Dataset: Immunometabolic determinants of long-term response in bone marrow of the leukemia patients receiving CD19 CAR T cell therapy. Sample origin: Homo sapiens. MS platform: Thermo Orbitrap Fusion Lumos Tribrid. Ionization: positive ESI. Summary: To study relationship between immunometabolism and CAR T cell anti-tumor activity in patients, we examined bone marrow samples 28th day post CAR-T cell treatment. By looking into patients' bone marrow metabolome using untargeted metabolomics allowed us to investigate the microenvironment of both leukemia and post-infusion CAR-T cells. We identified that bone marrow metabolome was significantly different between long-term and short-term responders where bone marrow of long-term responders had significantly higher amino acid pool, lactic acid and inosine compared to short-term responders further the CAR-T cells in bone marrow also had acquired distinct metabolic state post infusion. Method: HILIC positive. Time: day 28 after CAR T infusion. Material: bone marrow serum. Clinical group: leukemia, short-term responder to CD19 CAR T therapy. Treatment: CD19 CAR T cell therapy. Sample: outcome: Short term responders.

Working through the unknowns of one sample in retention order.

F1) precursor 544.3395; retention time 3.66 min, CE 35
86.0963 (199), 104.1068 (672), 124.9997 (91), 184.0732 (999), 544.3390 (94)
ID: Assigned ions: 184.0732 C5H15NO4P+, 124.9997 C2H6O4P+, 104.1068 C5H14NO+, 86.0963 C5H12N+. Tentatively the lipid LPC 20:4 (C28H50NO7P, [M+H]+). Estimated probability 0.54.

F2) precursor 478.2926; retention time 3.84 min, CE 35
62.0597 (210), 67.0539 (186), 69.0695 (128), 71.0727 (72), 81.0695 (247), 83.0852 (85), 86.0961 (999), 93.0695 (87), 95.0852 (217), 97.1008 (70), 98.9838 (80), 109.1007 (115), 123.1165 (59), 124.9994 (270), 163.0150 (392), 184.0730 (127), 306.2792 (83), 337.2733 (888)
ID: Losses from the precursor: C2H8NO4P to 337.2733. Best ion formula, uncertain: C23H45NO7P+. Likely class: Glycerophospholipids. Estimated probability 0.77.

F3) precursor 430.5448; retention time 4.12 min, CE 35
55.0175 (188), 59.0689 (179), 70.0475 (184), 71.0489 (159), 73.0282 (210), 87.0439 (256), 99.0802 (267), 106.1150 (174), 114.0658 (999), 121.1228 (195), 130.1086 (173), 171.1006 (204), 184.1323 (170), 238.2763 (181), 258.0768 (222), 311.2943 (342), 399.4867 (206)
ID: Small ions: 171.1006 C9H15O3+, 114.0658 C4H8N3O+, 99.0802 C6H11O+, 87.0439 C4H7O2+, 73.0282 C3H5O2+, 71.0489 C4H7O+, 55.0175 C3H3O+. Formula: undetermined. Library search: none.

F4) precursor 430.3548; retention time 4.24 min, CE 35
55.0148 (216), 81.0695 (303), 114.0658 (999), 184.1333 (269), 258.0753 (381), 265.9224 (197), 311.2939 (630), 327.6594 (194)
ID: Small ions: 114.0658 C4H8N3O+, 81.0695 C6H9+. Formula: undetermined. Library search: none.

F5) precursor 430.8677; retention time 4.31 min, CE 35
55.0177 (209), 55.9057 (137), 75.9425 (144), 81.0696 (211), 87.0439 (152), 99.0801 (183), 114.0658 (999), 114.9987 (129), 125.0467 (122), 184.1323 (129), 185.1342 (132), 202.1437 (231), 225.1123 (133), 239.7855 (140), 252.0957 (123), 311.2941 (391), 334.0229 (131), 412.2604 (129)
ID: Small ions: 114.0658 C4H8N3O+, 99.0801 C6H11O+, 87.0439 C4H7O2+, 81.0696 C6H9+, 55.0177 C3H3O+. Formula: undetermined. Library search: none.

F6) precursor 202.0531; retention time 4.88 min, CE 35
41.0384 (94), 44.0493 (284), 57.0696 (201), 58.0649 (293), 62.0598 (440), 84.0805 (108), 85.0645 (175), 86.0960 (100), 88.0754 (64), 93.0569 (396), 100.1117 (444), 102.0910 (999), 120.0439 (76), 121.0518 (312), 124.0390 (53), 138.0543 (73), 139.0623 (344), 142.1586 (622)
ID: Small ions: 138.0543 C7H8NO2+, 85.0645 C5H9O+, 84.0805 C5H10N+, 62.0598 C2H8NO+, 58.0649 C3H8N+, 57.0696 C4H9+, 44.0493 C2H6N+, 41.0384 C3H5+. Formula: undetermined. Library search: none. The spectrum may be mixed.

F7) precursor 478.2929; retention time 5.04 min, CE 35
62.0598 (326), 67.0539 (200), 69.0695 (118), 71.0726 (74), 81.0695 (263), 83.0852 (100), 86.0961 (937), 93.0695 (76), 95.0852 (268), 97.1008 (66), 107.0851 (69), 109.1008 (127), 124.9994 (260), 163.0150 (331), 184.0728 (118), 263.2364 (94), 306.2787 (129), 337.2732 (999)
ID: Losses from the precursor: C2H8NO4P to 337.2732. Fragment formulas: 337.2732 C21H37O3+, 163.0150 C5H8O4P+, 86.0961 C5H12N+, 62.0598 C2H8NO+. Best ion formula, uncertain: C23H45NO7P+. Likely class: Glycerophospholipids. Estimated probability 0.77.

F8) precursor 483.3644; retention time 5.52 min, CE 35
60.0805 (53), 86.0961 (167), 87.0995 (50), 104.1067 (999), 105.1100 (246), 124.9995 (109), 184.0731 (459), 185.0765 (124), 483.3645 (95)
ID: Likely the lipid LPC O-16:0 (C24H52NO6P, [M+H]+). The selected precursor is its M+1 isotope peak. Estimated probability 0.85.
